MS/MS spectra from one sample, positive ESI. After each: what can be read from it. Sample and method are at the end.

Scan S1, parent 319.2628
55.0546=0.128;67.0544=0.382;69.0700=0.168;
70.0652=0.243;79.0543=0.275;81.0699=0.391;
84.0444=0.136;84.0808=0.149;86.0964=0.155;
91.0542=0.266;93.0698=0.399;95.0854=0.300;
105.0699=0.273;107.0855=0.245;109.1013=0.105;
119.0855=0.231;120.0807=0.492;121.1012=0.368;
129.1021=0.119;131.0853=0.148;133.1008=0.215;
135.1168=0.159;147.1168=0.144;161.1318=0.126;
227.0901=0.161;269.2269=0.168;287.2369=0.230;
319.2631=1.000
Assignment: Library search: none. No formula scored well. Mass differences fit CH4O to 287.2369. By mass alone: 161.1318 C12H17+, 147.1168 C11H15+, 135.1168 C10H15+, 133.1008 C10H13+, 131.0853 C10H11+, 121.1012 C9H13+, 119.0855 C9H11+, 109.1013 C8H13+, 107.0855 C8H11+, 105.0699 C8H9+, 95.0854 C7H11+, 93.0698 C7H9+, 91.0542 C7H7+, 86.0964 C5H12N+, 84.0808 C5H10N+, 84.0444 C4H6NO+, 81.0699 C6H9+, 79.0543 C6H7+, 70.0652 C4H8N+, 69.0700 C5H9+, 67.0544 C5H7+, 55.0546 C4H7+. Often a marker: 91.0542 (benzyl or tropylium), 86.0964 (leucine or isoleucine immonium), 84.0808 (lysine or pipecolate immonium); isomers are possible. Elutes at 1.6 min.

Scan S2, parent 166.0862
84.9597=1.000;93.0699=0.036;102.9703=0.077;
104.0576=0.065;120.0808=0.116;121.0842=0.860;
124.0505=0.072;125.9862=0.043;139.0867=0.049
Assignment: Best ion formula, uncertain: C9H12NO2+. Much of the strong signal is not assigned to this ion. Elutes at 1.6 min.

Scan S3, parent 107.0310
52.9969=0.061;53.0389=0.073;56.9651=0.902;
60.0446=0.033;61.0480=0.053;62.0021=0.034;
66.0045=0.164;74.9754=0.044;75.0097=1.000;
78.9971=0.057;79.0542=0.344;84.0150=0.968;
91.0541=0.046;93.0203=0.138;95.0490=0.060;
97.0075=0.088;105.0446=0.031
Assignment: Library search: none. No formula scored well. Elutes at 1.6 min.

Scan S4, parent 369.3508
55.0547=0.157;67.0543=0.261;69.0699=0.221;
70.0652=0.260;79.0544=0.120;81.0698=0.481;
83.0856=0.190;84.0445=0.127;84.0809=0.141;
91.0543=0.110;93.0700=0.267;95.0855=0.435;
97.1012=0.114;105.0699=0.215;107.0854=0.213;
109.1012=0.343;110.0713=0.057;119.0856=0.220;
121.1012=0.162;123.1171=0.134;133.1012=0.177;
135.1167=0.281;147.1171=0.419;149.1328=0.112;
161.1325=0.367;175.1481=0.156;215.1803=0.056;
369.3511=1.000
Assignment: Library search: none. No formula scored well. By mass alone: 161.1325 C12H17+, 149.1328 C11H17+, 147.1171 C11H15+, 135.1167 C10H15+, 133.1012 C10H13+, 123.1171 C9H15+, 121.1012 C9H13+, 119.0856 C9H11+, 110.0713 C5H8N3+, 109.1012 C8H13+, 107.0854 C8H11+, 105.0699 C8H9+, 97.1012 C7H13+, 95.0855 C7H11+, 93.0700 C7H9+, 91.0543 C7H7+, 84.0809 C5H10N+, 84.0445 C4H6NO+, 83.0856 C6H11+, 81.0698 C6H9+, 79.0544 C6H7+, 70.0652 C4H8N+, 69.0699 C5H9+, 67.0543 C5H7+, 55.0547 C4H7+. Often a marker: 91.0543 (benzyl or tropylium), 84.0809 (lysine or pipecolate immonium), 84.0445 (glutamate or glutamine fragment); isomers are possible. Elutes at 1.7 min.

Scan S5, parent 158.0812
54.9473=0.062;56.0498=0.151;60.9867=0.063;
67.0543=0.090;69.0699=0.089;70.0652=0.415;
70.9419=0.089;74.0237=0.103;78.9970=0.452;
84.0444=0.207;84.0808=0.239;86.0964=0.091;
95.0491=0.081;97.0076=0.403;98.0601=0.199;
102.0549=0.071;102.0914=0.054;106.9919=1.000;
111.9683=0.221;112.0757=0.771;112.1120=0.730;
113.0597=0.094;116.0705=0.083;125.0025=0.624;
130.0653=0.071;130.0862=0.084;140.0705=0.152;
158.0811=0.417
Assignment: Composition C7H12NO3+; not identified further. Elutes at 1.7 min.

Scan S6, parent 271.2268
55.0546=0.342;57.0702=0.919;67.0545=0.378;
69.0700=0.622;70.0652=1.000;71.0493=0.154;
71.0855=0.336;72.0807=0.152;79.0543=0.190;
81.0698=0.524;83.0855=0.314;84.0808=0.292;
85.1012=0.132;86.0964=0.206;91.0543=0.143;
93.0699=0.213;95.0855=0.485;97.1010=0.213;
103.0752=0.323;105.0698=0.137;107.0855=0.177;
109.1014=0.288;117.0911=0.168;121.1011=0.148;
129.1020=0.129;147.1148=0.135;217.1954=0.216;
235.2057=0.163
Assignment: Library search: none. No formula scored well. Mass differences fit 2 H2O to 235.2057, 3 H2O to 217.1954. By mass alone: 117.0911 C6H13O2+, 109.1014 C8H13+, 103.0752 C5H11O2+, 97.1010 C7H13+, 95.0855 C7H11+, 85.1012 C6H13+, 83.0855 C6H11+, 81.0698 C6H9+, 71.0855 C5H11+, 71.0493 C4H7O+, 70.0652 C4H8N+, 69.0700 C5H9+, 67.0545 C5H7+, 57.0702 C4H9+, 55.0546 C4H7+. Often a marker: 70.0652 (proline immonium); isomers are possible. Elutes at 1.7 min.

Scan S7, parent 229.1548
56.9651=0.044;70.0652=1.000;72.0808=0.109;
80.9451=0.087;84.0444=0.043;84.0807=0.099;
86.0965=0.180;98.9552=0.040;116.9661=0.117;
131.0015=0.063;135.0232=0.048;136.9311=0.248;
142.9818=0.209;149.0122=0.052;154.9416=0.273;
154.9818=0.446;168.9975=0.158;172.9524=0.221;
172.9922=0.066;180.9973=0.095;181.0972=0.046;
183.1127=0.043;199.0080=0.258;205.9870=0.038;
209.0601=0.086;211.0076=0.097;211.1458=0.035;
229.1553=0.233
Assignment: Likely formula C11H20N2O3 ([M+H]+, ion C11H21N2O3+). Elutes at 1.7 min.

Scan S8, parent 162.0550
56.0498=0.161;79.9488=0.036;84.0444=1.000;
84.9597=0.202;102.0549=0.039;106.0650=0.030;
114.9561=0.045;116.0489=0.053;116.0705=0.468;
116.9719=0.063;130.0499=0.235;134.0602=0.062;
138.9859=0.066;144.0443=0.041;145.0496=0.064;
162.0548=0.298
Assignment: Composition C9H8NO2+; not identified further. Elutes at 1.8 min.

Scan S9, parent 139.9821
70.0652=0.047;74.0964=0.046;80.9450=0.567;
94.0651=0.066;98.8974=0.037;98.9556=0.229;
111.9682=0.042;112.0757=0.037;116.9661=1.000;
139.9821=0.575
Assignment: Likely inorganic or metal-containing ion. (p = 0.80). Elutes at 1.8 min.

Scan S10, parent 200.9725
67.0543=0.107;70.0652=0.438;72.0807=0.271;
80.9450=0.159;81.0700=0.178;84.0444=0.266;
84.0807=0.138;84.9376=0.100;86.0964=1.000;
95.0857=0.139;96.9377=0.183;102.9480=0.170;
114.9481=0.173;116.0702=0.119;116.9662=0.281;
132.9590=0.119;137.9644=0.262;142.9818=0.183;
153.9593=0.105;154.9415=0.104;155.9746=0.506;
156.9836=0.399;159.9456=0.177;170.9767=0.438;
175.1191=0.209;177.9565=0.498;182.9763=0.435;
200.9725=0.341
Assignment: Likely inorganic or metal-containing ion. (p = 0.80). Elutes at 1.8 min.

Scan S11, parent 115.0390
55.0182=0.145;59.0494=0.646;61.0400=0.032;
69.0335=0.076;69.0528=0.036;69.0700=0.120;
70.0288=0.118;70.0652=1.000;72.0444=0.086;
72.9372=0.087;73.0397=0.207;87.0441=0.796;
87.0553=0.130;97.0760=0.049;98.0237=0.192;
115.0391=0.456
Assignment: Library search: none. No formula scored well. Mass differences fit CO to 87.0441, C2H4O2 to 55.0182. By mass alone: 87.0441 C4H7O2+, 73.0397 C2H5N2O+, 70.0288 C3H4NO+, 69.0335 C4H5O+, 59.0494 C3H7O+, 55.0182 C3H3O+. Elutes at 1.8 min.

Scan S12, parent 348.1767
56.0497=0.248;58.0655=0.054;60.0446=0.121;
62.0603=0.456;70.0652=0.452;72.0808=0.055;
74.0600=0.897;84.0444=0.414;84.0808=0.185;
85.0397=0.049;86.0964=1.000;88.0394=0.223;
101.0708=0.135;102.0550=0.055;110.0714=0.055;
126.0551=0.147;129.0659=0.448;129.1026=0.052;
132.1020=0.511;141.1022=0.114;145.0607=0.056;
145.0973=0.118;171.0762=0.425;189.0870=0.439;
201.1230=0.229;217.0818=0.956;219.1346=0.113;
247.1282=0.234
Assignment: [M+H]+ of C14H25N3O7; a weak lead is Thr-Asp-Ile, CCC(C)C(NC(=O)C(CC(=O)O)NC(=O)C(N)C(C)O)C(=O)O or something close to it. (p = 0.52). Elutes at 1.9 min.
Fragment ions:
56.0497 C3H6N+
58.0655 C3H8N+
60.0446 C2H6NO+
62.0603 C2H8NO+
70.0652 C4H8N+
72.0808 C4H10N+
74.0600 C3H8NO+
84.0444 C4H6NO+
84.0808 C5H10N+
85.0397 C3H5N2O+
86.0964 C5H12N+
88.0394 C3H6NO2+
101.0708 C4H9N2O+
102.0550 C4H8NO2+
110.0714 C5H8N3+
126.0551 C6H8NO2+
129.0659 C5H9N2O2+
129.1026 C6H13N2O+
132.1020 C6H14NO2+
141.1022 C7H13N2O+
145.0607 C5H9N2O3+
145.0973 C6H13N2O2+
171.0762 C7H11N2O3+
189.0870 C7H13N2O4+
201.1230 C9H17N2O3+
217.0818 C8H13N2O5+
219.1346 C9H19N2O4+
247.1282 C10H19N2O5+
Possible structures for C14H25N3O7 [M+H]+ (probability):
Thr-Asp-Ile, CCC(C)C(NC(=O)C(CC(=O)O)NC(=O)C(N)C(C)O)C(=O)O 29%
Thr-Asp-Leu, CC(C)CC(NC(=O)C(CC(=O)O)NC(=O)C(N)C(C)O)C(=O)O 10%
other 61%

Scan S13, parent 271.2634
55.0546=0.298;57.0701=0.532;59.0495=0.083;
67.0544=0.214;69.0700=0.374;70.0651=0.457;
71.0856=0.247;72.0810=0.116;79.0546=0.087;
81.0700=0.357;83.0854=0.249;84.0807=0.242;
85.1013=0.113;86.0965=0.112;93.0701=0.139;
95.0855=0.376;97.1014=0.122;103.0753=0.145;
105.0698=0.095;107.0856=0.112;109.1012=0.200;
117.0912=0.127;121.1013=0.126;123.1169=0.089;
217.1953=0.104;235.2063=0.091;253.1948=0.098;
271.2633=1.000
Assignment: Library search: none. No formula scored well. By mass alone: 117.0912 C6H13O2+, 103.0753 C5H11O2+, 97.1014 C7H13+, 85.1013 C6H13+, 83.0854 C6H11+, 71.0856 C5H11+, 70.0651 C4H8N+, 69.0700 C5H9+, 67.0544 C5H7+, 59.0495 C3H7O+, 57.0701 C4H9+, 55.0546 C4H7+. Often a marker: 70.0651 (proline immonium); isomers are possible. Elutes at 1.9 min.

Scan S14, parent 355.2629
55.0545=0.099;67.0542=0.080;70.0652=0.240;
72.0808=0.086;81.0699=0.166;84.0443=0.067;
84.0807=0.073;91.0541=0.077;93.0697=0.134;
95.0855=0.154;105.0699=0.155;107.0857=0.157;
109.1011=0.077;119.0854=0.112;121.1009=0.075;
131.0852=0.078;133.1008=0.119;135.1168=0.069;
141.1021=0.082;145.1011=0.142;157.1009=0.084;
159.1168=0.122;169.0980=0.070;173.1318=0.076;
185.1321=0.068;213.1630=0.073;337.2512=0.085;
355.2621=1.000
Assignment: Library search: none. No formula scored well. By mass alone: 173.1318 C13H17+, 159.1168 C12H15+, 157.1009 C12H13+, 145.1011 C11H13+, 141.1021 C7H13N2O+, 135.1168 C10H15+, 133.1008 C10H13+, 131.0852 C10H11+, 121.1009 C9H13+, 119.0854 C9H11+, 109.1011 C8H13+, 107.0857 C8H11+, 105.0699 C8H9+, 95.0855 C7H11+, 93.0697 C7H9+, 91.0541 C7H7+, 84.0807 C5H10N+, 84.0443 C4H6NO+, 81.0699 C6H9+, 72.0808 C4H10N+, 70.0652 C4H8N+, 67.0542 C5H7+, 55.0545 C4H7+. Often a marker: 91.0541 (benzyl or tropylium), 84.0807 (lysine or pipecolate immonium), 84.0443 (glutamate or glutamine fragment); isomers are possible. Elutes at 1.9 min.

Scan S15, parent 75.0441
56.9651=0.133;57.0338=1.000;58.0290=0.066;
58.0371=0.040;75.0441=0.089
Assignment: Likely formula C3H6O2 ([M+H]+, ion C3H7O2+). (p = 0.98). Elutes at 1.9 min.
Fragment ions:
57.0338 C3H5O+
75.0441 C3H7O2+ precursor
Possible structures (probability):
propionate, CCC(=O)O as [M+H]+ 24%
Reuterin, O=CCCO as [M+H]+ 13%
Hydroxyacetone, CC(=O)CO as [M+H]+ 11%
Glycerol, OCC(O)CO as [M+H-H2O]+ 5%
other 47%

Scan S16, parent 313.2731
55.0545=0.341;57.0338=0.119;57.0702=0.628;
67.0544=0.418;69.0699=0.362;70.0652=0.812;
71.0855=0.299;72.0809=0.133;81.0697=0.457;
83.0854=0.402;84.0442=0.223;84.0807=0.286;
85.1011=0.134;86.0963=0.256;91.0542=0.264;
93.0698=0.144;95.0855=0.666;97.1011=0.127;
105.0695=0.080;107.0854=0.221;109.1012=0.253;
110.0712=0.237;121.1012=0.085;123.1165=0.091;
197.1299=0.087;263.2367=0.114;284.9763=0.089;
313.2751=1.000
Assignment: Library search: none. No formula scored well. By mass alone: 123.1165 C9H15+, 110.0712 C5H8N3+, 109.1012 C8H13+, 107.0854 C8H11+, 105.0695 C8H9+, 97.1011 C7H13+, 95.0855 C7H11+, 93.0698 C7H9+, 91.0542 C7H7+, 86.0963 C5H12N+, 85.1011 C6H13+, 84.0807 C5H10N+, 84.0442 C4H6NO+, 83.0854 C6H11+, 81.0697 C6H9+, 72.0809 C4H10N+, 71.0855 C5H11+, 70.0652 C4H8N+, 69.0699 C5H9+, 67.0544 C5H7+, 57.0702 C4H9+, 57.0338 C3H5O+, 55.0545 C4H7+. Often a marker: 110.0712 (histidine immonium), 91.0542 (benzyl or tropylium), 86.0963 (leucine or isoleucine immonium); isomers are possible. Elutes at 2.0 min.

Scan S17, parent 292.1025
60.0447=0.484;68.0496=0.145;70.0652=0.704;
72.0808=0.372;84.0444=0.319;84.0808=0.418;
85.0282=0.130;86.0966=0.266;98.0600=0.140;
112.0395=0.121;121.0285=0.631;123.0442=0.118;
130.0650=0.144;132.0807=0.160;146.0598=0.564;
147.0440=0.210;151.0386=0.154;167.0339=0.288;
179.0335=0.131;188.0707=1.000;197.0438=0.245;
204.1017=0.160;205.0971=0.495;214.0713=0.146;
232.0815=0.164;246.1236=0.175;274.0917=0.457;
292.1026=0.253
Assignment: Composition C11H18NO8+; not identified further. (p = 1.00). Elutes at 2.0 min.
Fragment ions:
60.0447 C2H6NO+
68.0496 C4H6N+
70.0652 C4H8N+
72.0808 C4H10N+
84.0444 C4H6NO+
84.0808 C5H10N+
85.0282 C4H5O2+
86.0966 C5H12N+
98.0600 C5H8NO+
112.0395 C5H6NO2+
121.0285 C7H5O2+
123.0442 C7H7O2+
130.0650 C9H8N+
132.0807 C9H10N+
146.0598 C9H8NO+
147.0440 C9H7O2+
151.0386 C8H7O3+
167.0339 C8H7O4+
179.0335 C9H7O4+
197.0438 C9H9O5+
214.0713 C9H12NO5+
232.0815 C9H14NO6+
274.0917 C11H16NO7+
292.1026 C11H18NO8+ precursor
Possible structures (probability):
5-N-Acetyl-2-deoxy-2,3-didehydro-neuraminic acid, CC(=O)NC1C(O)C=C(C(=O)O)OC1C(O)C(O)CO as [M+H]+ 30%
N-acetylneuraminate, CC(=O)NC1C(O)CC(O)(C(=O)O)OC1C(O)C(O)CO as [M+H-H2O]+ 19%
CC(=O)NC1C2CC(O)(OC1C(O)C(O)CO)C(=O)O2 as [M+H]+ 10%
CC(=O)NC1C(O)CC2(O)OC1C(C(O)CO)OC2=O as [M+H]+ 5%
CC(=O)NC1C=C(C(=O)O)OC(C(O)C(O)CO)C1O as [M+H]+ 3%
other 33%

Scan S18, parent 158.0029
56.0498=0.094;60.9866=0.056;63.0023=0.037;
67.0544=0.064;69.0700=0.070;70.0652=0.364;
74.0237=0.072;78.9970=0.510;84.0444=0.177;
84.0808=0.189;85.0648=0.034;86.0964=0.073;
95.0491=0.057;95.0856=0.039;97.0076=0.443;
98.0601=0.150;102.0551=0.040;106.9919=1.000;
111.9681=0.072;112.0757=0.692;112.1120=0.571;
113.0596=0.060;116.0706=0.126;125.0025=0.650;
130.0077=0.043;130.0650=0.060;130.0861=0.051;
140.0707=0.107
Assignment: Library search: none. No formula scored well. Elutes at 2.0 min.

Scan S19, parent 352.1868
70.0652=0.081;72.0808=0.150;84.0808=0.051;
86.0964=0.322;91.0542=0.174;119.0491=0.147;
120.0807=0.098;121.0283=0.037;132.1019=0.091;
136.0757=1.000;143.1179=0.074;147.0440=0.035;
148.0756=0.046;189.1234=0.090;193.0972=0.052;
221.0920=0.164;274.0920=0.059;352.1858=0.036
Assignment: [M+H]+ of C17H25N3O5; a weak lead is Tyr-Gly-Leu, CC(C)CC(NC(=O)CNC(=O)C(N)Cc1ccc(O)cc1)C(=O)O or something close to it. (p = 0.52). Elutes at 2.2 min.
Fragment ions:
70.0652 C4H8N+
72.0808 C4H10N+
84.0808 C5H10N+
86.0964 C5H12N+
91.0542 C7H7+
119.0491 C8H7O+
120.0807 C8H10N+
132.1019 C6H14NO2+
136.0757 C8H10NO+
143.1179 C7H15N2O+
148.0756 C9H10NO+
189.1234 C8H17N2O3+
193.0972 C10H13N2O2+
221.0920 C11H13N2O3+
352.1858 C17H26N3O5+ precursor
Possible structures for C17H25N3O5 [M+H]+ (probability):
Tyr-Gly-Leu, CC(C)CC(NC(=O)CNC(=O)C(N)Cc1ccc(O)cc1)C(=O)O 24%
Tyr-Gly-Ile, CCC(C)C(NC(=O)CNC(=O)C(N)Cc1ccc(O)cc1)C(=O)O 7%
other 69%

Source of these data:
Source: Mus musculus
Acquired on: Q Exactive
Material: small intestine tissue
Health: Chagas disease
Distance from anus: 10 cm
Setting: ileum
Time: 12 days post infection
Method: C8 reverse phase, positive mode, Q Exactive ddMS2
Treatment: Trypanosoma cruzi infection
Dataset: Mice GIMap Small-Intestine Positive
